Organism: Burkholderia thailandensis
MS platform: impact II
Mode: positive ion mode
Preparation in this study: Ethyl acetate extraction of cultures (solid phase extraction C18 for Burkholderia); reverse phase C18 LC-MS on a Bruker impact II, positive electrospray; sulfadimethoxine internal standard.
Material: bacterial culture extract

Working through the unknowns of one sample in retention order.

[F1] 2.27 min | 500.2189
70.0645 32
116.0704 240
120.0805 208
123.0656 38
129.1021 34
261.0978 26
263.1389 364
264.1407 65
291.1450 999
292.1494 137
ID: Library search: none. No formula scored well. Fragments with one fitting formula: 120.0805 C8H10N+, 116.0704 C5H10NO2+. Possible markers: 120.0805 (phenylalanine immonium).

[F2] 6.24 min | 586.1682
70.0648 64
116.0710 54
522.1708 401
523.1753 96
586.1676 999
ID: Ion formula probably C23H37N3NaO7S3+.
Peaks:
  586.1676 = C23H37N3NaO7S3+ (precursor)
  522.1708 = C22H33N3NaO6S2+ (CH4OS lost)
  116.0710 = C5H10NO2+
  70.0648 = C4H8N+
Candidates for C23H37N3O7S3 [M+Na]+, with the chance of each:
  Spiruchostatin C, CCC(C)C1NC(=O)C2CSSCCC=CC(CC(=O)NC(CC[S+](C)[O-])C(=O)N2)OC(=O)CC1O: 0.35
  something else: 0.65

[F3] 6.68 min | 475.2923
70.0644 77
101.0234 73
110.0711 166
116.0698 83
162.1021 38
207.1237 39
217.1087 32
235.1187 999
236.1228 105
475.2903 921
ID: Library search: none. No formula scored well. Fragments with one fitting formula: 110.0711 C5H8N3+, 101.0234 C4H5O3+. Possible markers: 110.0711 (histidine immonium).

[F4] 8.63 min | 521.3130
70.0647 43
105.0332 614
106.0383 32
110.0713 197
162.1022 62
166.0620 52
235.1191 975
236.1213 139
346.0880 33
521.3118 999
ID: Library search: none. No formula scored well. Fragments with one fitting formula: 162.1022 C9H12N3+, 110.0713 C5H8N3+. Possible markers: 110.0713 (histidine immonium).

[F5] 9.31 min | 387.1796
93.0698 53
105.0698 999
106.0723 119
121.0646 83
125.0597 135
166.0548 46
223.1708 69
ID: [M+H]+ of C22H26O6; best candidate, uncertain: Cc1ccc(C2OC3COC(c4ccc(C)cc4)OC3C(C(O)CO)O2)cc1.
Peaks:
  125.0597 = C7H9O2+
  121.0646 = C8H9O+
  105.0698 = C8H9+
  93.0698 = C7H9+
Candidates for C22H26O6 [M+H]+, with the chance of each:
  Cc1ccc(C2OC3COC(c4ccc(C)cc4)OC3C(C(O)CO)O2)cc1: 0.50
  Cc1ccc(C2OCC(C3OC(c4ccc(C)cc4)OC3C(O)CO)O2)cc1: 0.05
  Cc1ccc(C2OCC(C(O)C(O)C3COC(c4ccc(C)cc4)O3)O2)cc1: 0.04
  something else: 0.41

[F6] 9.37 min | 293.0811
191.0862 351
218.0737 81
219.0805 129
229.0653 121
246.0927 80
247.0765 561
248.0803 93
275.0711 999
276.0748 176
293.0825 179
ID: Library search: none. No formula scored well. Neutral losses: H2O to 275.0711, CH2O2 to 247.0765, CH2O2 + H2O to 229.0653, C2H2O3 to 219.0805.

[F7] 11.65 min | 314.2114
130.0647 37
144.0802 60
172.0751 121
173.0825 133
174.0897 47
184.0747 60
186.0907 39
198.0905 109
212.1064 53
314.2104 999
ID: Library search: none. No formula scored well. Fragments with one fitting formula: 172.0751 C11H10NO+, 144.0802 C10H10N+, 130.0647 C9H8N+. Possible markers: 130.0647 (indole methylene).

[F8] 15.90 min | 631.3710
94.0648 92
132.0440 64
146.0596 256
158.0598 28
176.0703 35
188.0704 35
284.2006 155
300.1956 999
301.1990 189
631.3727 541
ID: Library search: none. Formula candidates: C33H51N4O8+ (94% of fragment height). Fragments with one fitting formula: 94.0648 C6H8N+.

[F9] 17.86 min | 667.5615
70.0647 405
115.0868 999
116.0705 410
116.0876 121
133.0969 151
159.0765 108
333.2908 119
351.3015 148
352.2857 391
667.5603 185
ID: C39H75N2O6+; most likely C39H74N2O6 as [M+H]+. No structure assigned. Class: Carboxylic acids and derivatives.
Peaks:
  667.5603 = C39H75N2O6+ (precursor)
  352.2857 = C24H36N2+•
  159.0765 = C6H11N2O3+
  133.0969 = C5H13N2O2+
  116.0705 = C5H10NO2+
  115.0868 = C5H11N2O+
  70.0647 = C4H8N+
Candidates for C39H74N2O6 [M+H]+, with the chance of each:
  CCCCCCC=CCCCCCCCC(O)CC(=O)OC(CCCCCCCCCCCCC)CC(=O)NC(CCCN)C(=O)O (in silico): 0.11
  something else: 0.89
